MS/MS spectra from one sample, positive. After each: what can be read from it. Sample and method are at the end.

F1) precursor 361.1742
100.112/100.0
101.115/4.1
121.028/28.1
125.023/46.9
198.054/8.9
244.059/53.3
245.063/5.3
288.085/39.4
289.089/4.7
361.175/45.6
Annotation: Ranked ion formulas (unconfirmed): C19H25N2O5+ (score 0.53, explains 88%). If right, neutral C19H24N2O5, [M+H]+. Low-mass fragments fit 100.112 C6H14N+. Eluted at 264 s.

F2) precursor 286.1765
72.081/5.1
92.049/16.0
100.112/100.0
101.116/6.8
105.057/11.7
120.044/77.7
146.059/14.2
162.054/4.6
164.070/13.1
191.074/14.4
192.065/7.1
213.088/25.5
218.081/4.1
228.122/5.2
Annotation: Peaks explained: 213.088 C12H14NaO2+, 100.112 C6H14N+, 92.049 C6H6N+. [M+Na]+ of C16H25NO2, probably Butetamate, CCC(C(=O)OCCN(CC)CC)c1ccccc1. Eluted at 264 s.

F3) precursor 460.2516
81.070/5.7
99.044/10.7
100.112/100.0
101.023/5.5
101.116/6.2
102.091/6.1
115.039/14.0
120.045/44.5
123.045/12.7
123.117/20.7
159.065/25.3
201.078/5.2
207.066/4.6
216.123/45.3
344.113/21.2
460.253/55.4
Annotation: Low-mass fragments fit 123.117 C9H15+, 102.091 C5H12NO+, 101.023 C4H5O3+, 100.112 C6H14N+, 81.070 C6H9+. Eluted at 265 s.

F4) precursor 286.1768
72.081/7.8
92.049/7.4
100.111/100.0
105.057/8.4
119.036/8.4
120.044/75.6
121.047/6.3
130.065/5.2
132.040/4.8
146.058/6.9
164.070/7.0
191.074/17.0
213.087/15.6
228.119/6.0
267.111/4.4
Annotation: Fragments: 213.087 C12H14NaO2+, 100.111 C6H14N+, 72.081 C4H10N+. [M+Na]+ of C16H25NO2, probably Butetamate, CCC(C(=O)OCCN(CC)CC)c1ccccc1. Eluted at 265 s.

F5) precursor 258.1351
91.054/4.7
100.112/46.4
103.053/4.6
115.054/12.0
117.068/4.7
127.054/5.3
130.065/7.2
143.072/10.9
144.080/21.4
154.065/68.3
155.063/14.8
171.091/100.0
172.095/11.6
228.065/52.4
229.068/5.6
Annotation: Low-mass fragments fit 100.112 C6H14N+. Eluted at 267 s.

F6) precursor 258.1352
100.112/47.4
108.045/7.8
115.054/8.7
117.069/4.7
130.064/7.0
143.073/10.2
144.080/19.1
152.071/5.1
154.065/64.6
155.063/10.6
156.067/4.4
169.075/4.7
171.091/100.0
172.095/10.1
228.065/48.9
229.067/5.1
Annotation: Low-mass fragments fit 152.071 C8H10NO2+, 100.112 C6H14N+. Eluted at 268 s.

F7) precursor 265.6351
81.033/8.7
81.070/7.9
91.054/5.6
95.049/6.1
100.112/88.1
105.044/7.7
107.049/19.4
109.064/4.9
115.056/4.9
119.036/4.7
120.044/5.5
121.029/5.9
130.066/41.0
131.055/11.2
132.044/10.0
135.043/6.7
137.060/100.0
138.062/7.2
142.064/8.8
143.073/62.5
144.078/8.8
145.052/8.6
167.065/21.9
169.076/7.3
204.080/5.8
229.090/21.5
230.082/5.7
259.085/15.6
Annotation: Not annotated. Eluted at 270 s.

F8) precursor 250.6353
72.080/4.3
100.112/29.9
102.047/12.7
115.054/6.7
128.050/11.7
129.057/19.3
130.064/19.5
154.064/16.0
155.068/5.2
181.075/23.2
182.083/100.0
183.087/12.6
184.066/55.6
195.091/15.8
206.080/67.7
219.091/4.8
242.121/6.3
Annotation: Unassigned. Eluted at 270 s.

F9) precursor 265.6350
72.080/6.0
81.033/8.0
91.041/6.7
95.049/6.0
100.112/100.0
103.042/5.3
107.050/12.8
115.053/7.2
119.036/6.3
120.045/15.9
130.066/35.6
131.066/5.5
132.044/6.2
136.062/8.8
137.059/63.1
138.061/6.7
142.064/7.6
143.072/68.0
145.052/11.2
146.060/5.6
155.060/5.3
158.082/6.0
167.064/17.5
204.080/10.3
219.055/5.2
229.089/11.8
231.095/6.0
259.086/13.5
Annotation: Unassigned. Eluted at 271 s.

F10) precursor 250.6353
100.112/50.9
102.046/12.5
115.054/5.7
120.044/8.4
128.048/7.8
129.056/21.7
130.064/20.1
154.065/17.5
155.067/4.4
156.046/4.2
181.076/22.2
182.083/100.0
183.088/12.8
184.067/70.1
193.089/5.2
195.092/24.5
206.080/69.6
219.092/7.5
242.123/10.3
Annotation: Unassigned. Eluted at 272 s.

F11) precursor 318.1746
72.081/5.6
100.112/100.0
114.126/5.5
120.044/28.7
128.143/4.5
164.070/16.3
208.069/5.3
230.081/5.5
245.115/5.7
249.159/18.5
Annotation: Low-mass fragments fit 114.126 C7H16N+, 100.112 C6H14N+, 72.081 C4H10N+. Eluted at 272 s.

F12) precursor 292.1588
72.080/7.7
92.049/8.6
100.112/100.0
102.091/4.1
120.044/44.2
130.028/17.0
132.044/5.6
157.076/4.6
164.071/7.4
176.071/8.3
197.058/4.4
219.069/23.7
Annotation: Low-mass fragments fit 100.112 C6H14N+, 92.049 C6H6N+, 72.080 C4H10N+. Eluted at 273 s.

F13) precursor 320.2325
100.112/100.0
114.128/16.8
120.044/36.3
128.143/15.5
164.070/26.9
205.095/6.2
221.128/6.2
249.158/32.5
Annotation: Ranked ion formulas (unconfirmed): C18H30N3O2+ (score 0.22, explains 83%). Low-mass fragments fit 128.143 C8H18N+, 114.128 C7H16N+, 100.112 C6H14N+. Eluted at 274 s.

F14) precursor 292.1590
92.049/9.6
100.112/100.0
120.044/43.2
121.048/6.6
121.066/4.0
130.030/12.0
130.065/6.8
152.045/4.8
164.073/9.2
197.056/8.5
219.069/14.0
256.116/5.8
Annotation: Low-mass fragments fit 130.065 C9H8N+, 100.112 C6H14N+, 92.049 C6H6N+. Eluted at 274 s.

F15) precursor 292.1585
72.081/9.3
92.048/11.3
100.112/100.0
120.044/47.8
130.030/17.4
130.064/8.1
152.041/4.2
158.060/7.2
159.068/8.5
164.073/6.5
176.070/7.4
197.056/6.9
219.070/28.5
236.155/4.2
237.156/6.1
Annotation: Low-mass fragments fit 130.064 C9H8N+, 100.112 C6H14N+, 72.081 C4H10N+. Eluted at 275 s.

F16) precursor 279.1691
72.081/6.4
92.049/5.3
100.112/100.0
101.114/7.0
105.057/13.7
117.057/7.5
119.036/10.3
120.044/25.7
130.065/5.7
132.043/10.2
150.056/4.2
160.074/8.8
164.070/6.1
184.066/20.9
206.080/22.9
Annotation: Fragment formulas: 206.080 C11H12NO3+, 100.112 C6H14N+. [M+H]+ of C15H22N2O3; a weak lead is 2-(diethylamino)ethyl 4-acetamidobenzoate, CCN(CC)CCOC(=O)c1ccc(NC(C)=O)cc1 or something close to it. Class: Benzene and substituted derivatives. Eluted at 275 s.
Structure candidates for C15H22N2O3 [M+H]+, most likely first: 2-(diethylamino)ethyl 4-acetamidobenzoate, CCN(CC)CCOC(=O)c1ccc(NC(C)=O)cc1 43%; something else 57%

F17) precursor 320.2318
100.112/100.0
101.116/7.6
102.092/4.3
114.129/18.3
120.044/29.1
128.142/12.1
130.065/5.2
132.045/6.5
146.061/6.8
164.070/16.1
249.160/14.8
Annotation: Ranked ion formulas (unconfirmed): C18H30N3O2+ (score 0.70, explains 64%). If right, neutral C18H29N3O2, [M+H]+. If C18H30N3O2+: main product ions: 249.160 C14H21N2O2+, 164.070 C9H10NO2+, 100.112 C6H14N+. Eluted at 275 s.

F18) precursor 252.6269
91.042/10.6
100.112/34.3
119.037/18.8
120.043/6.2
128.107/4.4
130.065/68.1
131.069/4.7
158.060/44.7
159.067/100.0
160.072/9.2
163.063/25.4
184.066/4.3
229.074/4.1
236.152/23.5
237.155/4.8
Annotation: No annotation. Eluted at 276 s.

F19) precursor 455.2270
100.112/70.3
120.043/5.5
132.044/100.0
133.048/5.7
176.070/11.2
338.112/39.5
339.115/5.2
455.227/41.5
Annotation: Ranked ion formulas (unconfirmed): C24H31N4O5+ (score 0.26, explains 91%). Low-mass fragments fit 100.112 C6H14N+. Eluted at 277 s.

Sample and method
Instrument: ESI-qQTOF Impact II
Run type: medium control
Medium: A1 medium
Study: Streptomyces sp. BRA-346 ChemicalElicitation
MassIVE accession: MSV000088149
